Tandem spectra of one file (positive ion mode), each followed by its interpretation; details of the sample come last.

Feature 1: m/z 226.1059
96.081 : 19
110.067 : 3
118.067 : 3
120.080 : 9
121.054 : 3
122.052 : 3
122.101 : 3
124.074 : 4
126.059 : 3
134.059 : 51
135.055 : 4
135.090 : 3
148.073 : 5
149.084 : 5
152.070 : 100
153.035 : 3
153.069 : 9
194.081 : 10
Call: C11H16NO4+; most likely C11H15NO4 as [M+H]+. No structure assigned. Estimated probability 0.76. Retention time: 182 s.
Ranked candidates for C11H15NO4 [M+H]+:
  Etilevodopa, CCOC(=O)C(N)Cc1ccc(O)c(O)c1, p=13%
  Cc1ncc(CO)c2c1OC(C)(CO)OC2 (in silico), p=3%
  not listed, p=84%
Assigned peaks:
  194.081 C10H12NO3+ (loss of CH4O)
  152.070 C8H10NO2+ (loss of C3H6O2)
  134.059 C8H8NO+ (loss of C3H8O3)
  120.080 C8H10N+ (loss of C3H6O4)
  96.081 C6H10N+ (loss of C5H6O4)

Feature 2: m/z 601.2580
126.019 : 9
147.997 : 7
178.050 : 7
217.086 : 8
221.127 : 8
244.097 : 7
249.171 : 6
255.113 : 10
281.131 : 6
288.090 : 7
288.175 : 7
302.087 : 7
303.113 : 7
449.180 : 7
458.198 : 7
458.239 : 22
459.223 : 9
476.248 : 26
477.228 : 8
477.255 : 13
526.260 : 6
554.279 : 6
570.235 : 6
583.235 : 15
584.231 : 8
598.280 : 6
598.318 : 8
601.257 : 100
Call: Losses from the precursor: NH3 to 584.231. Small ions: 126.019 C5H4NO3+. Retention time: 207 s.

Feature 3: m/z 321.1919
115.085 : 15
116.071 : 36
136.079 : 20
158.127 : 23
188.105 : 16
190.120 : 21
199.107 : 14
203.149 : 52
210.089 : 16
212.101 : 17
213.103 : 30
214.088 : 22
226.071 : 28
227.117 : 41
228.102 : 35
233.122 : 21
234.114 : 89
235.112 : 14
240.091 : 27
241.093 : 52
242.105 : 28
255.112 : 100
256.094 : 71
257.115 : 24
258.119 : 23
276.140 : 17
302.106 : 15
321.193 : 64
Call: Small ions: 158.127 C7H16N3O+, 116.071 C5H10NO2+, 115.085 C5H11N2O+. Retention time: 208 s.

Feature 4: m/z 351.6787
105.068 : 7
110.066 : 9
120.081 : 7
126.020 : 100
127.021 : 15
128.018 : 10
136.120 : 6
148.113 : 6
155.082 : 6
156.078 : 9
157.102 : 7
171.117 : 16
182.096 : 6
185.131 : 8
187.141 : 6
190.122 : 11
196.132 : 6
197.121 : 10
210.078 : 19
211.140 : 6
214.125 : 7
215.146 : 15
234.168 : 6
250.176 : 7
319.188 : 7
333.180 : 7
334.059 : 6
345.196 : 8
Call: Small ions: 120.081 C8H10N+. Retention time: 209 s.

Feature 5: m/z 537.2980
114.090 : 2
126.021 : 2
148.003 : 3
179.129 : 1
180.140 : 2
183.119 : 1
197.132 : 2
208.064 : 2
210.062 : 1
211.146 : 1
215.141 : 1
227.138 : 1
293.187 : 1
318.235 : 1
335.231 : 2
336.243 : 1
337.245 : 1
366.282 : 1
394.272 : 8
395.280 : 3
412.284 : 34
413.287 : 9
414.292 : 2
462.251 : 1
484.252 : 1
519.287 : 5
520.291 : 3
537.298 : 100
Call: Best ion formula, uncertain: C28H45N2O6S+. This ion alone may not settle the call. Estimated probability 0.65. Retention time: 210 s.
Assigned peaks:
  537.298 precursor
  519.287 C28H43N2O5S+ (loss of H2O)
  394.272 C26H36NO2+ (loss of C2H9NO4S)
  335.231 C19H31N2O3+
  208.064 C7H14NO4S+
  197.132 C15H17+
  126.021 C2H8NO3S+
  114.090 C6H12NO+

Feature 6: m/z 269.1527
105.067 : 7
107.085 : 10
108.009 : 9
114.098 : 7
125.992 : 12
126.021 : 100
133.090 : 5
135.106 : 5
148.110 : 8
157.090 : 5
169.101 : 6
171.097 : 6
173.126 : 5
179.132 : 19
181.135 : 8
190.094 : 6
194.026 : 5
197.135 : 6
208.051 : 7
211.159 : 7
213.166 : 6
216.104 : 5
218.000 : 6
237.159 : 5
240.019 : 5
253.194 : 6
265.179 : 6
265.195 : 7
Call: Small ions: 169.101 C13H13+, 107.085 C8H11+. Retention time: 211 s.

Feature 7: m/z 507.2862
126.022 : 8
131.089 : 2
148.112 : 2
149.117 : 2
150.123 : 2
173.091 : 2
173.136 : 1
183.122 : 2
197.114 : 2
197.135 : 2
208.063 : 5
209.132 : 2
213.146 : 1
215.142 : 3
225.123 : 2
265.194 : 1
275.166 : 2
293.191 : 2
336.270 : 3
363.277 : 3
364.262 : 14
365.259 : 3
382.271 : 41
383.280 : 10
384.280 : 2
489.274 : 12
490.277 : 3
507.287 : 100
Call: Losses from the precursor: H2O to 489.274. Small ions: 149.117 C7H17O3+, 148.112 C10H14N+. Ranked ion formulas (unconfirmed): C27H43N2O5S+, score 0.37; C30H39N2O5+, score 0.26. Retention time: 215 s.

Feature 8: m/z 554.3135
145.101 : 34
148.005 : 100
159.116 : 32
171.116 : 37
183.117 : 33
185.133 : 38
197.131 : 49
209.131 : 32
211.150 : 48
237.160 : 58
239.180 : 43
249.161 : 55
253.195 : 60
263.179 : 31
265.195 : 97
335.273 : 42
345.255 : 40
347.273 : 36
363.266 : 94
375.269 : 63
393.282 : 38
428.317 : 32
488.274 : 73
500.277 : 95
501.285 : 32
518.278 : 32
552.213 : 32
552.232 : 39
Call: Best ion formula, uncertain: C29H48NO7S+. The call may need more than this one scan. Estimated probability 0.52. Retention time: 220 s.
Assigned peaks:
  501.285 C26H45O7S+ (loss of C3H3N)
  363.266 C26H35O+ (loss of C3H13NO6S)
  347.273 C26H35+
  345.255 C26H33+
  265.195 C20H25+
  263.179 C20H23+
  253.195 C19H25+
  249.161 C19H21+
  209.131 C16H17+
  197.131 C15H17+
  185.133 C14H17+
  183.117 C14H15+
  171.116 C13H15+
  159.116 C12H15+
  148.005 C4H6NO3S+
  145.101 C11H13+

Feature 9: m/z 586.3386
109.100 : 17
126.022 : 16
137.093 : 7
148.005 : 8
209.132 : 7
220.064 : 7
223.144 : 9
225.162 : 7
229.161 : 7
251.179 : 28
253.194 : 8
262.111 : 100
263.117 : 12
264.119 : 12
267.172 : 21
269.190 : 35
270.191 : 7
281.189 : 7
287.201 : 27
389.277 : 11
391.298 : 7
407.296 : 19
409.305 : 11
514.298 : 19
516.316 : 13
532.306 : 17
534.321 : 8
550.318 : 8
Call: C30H52NO8S+; most likely C30H51NO8S as [M+H]+. No structure assigned. A better scan would help confirm this. Estimated probability 0.71. Retention time: 265 s.
Ranked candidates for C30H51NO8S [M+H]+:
  CC(C=CC(C)C1CC(O)C2C1(C)CCC1C3(C)CCC(O)CC3C(O)CC12O)C(C)C(=O)NCCS(=O)(=O)O, p=16%
  CC(C=CC(C)C1CC(O)C2C3CC(O)C4(O)CC(O)CCC4(C)C3CCC12C)C(C)C(O)=NCCS(=O)(=O)O, p=11%
  not listed, p=73%
Assigned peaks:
  550.318 C30H48NO6S+ (loss of 2 H2O)
  532.306 C30H46NO5S+ (loss of 3 H2O)
  514.298 C30H44NO4S+ (loss of H8O4)
  391.298 C28H39O+ (loss of C2H13NO7S)
  281.189 C20H25O+
  267.172 C19H23O+
  262.111 C11H20NO4S+
  253.194 C19H25+
  251.179 C19H23+
  229.161 C13H25OS+
  225.162 C17H21+
  220.064 C8H14NO4S+
  209.132 C16H17+
  148.005 C4H6NO3S+
  126.022 C2H8NO3S+
  109.100 C8H13+

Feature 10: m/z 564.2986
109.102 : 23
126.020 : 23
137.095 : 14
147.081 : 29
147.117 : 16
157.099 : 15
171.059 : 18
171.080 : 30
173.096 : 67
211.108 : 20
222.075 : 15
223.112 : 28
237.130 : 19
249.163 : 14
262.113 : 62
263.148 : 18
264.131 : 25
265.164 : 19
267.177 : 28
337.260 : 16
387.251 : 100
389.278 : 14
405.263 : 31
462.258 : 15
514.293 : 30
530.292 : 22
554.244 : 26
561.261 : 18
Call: Small ions: 147.117 C11H15+, 109.102 C8H13+. Retention time: 266 s.

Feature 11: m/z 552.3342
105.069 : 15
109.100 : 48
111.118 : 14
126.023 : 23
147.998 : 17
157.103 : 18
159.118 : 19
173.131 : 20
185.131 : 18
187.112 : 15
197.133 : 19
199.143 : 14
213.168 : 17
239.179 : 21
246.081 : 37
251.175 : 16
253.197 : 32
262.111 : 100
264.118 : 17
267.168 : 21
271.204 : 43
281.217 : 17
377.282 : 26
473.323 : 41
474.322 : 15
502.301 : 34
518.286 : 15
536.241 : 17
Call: The ion is C30H50NO6S+. A better scan would help confirm this. Estimated probability 0.94. Retention time: 298 s.
Assigned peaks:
  502.301 C29H44NO4S+ (loss of CH6O2)
  473.323 C29H45O5+ (loss of CH5NOS)
  377.282 C27H37O+ (loss of C3H13NO5S)
  271.204 C19H27O+
  262.111 C11H20NO4S+
  246.081 C10H16NO4S+
  239.179 C18H23+
  213.168 C13H25S+
  197.133 C15H17+
  187.112 C13H15O+
  185.131 C14H17+
  173.131 C13H17+
  159.118 C12H15+
  157.103 C9H17S+
  111.118 C8H15+
  109.100 C8H13+
  105.069 C8H9+

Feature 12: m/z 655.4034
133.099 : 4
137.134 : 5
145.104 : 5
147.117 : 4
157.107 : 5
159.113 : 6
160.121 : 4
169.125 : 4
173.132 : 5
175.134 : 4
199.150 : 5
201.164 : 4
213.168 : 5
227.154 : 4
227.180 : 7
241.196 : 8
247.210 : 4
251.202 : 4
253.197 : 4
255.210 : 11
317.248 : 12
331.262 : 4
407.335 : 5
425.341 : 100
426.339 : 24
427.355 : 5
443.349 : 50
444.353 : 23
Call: The ion is C35H59O11+. A better scan would help confirm this. Estimated probability 0.94. Retention time: 333 s.
Assigned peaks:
  443.349 C29H47O3+
  427.355 C29H47O2+
  425.341 C29H45O2+
  407.335 C22H47O6+
  331.262 C22H35O2+
  317.248 C21H33O2+
  255.210 C19H27+
  251.202 C16H27O2+
  241.196 C18H25+
  227.180 C17H23+
  199.150 C15H19+
  175.134 C9H19O3+
  173.132 C13H17+
  147.117 C11H15+
  137.134 C10H17+

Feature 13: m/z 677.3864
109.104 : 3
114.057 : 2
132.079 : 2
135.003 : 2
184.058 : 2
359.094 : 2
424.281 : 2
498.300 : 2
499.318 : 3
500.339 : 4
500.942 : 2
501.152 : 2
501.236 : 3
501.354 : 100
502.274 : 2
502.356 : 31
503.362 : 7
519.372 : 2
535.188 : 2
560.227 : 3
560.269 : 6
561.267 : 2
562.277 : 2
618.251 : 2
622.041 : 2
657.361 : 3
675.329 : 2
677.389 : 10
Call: Best ion formula, uncertain: C35H58NaO11+. This ion alone may not settle the call. Estimated probability 0.89. Retention time: 333 s.
Assigned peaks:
  677.389 precursor
  501.354 C29H50NaO5+ (loss of C6H8O6)

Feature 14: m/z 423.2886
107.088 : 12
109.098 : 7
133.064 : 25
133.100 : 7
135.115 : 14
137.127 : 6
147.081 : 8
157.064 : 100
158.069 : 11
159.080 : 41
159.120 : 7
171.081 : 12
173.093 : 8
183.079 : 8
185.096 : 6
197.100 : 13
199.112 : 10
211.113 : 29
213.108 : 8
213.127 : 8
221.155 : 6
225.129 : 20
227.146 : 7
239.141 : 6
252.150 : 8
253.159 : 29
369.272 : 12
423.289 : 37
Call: Best ion formula, uncertain: C28H39O3+. Estimated probability 0.77. Retention time: 338 s.
Assigned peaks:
  423.289 precursor
  253.159 C18H21O+ (loss of C10H18O2)
  239.141 C17H19O+ (loss of C11H20O2)
  225.129 C16H17O+ (loss of C12H22O2)
  221.155 C14H21O2+
  213.127 C15H17O+
  211.113 C15H15O+
  199.112 C14H15O+
  185.096 C13H13O+
  183.079 C13H11O+
  171.081 C12H11O+
  159.080 C11H11O+
  157.064 C11H9O+
  147.081 C10H11O+
  135.115 C10H15+
  133.100 C10H13+
  133.064 C9H9O+

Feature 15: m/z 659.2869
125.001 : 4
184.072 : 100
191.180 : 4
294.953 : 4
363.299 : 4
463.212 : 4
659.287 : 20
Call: Ranked ion formulas (unconfirmed): C35H49O8P2+, score 0.11. Retention time: 451 s.

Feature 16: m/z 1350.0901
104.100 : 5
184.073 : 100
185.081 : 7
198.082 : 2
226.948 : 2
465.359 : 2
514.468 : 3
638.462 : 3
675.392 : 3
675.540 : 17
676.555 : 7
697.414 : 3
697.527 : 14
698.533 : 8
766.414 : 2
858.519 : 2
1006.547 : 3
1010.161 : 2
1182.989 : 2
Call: Best ion formula, uncertain: C74H151N4O12P2+. Estimated probability 0.74. Retention time: 485 s.

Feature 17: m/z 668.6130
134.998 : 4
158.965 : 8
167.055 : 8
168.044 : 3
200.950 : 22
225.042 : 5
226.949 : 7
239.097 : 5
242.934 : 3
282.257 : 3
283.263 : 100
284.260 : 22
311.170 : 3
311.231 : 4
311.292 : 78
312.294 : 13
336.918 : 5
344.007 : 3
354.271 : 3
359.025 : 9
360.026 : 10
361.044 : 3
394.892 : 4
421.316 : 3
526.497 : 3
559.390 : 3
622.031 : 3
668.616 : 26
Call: Best ion formula, uncertain: C41H82NO5+. A better scan would help confirm this. Estimated probability 0.85. Retention time: 514 s.
Assigned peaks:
  668.616 precursor
  311.292 C20H39O2+
  284.260 C17H34NO2+
  283.263 C18H35O2+

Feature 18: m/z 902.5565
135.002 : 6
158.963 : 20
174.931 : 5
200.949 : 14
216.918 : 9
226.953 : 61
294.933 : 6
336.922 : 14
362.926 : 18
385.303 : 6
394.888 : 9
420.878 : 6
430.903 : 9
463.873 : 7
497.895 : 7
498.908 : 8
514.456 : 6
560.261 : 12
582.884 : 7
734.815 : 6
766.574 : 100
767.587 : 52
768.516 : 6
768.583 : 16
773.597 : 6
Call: Best ion formula, uncertain: C45H84NNaO13P+. The selected precursor is its M+2 isotope peak. Retention time: 540 s.

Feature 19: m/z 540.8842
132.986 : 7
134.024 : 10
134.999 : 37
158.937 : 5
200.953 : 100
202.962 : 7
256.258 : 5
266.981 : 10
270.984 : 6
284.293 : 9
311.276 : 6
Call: Likely inorganic or metal-containing ion. Estimated probability 0.80. Retention time: 684 s.

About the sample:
Source given for the study: animalia
MS platform: maXis
Preparation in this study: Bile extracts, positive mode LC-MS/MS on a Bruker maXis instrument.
Material: bile
Method: positive mode LC-MS/MS, maXis
Project: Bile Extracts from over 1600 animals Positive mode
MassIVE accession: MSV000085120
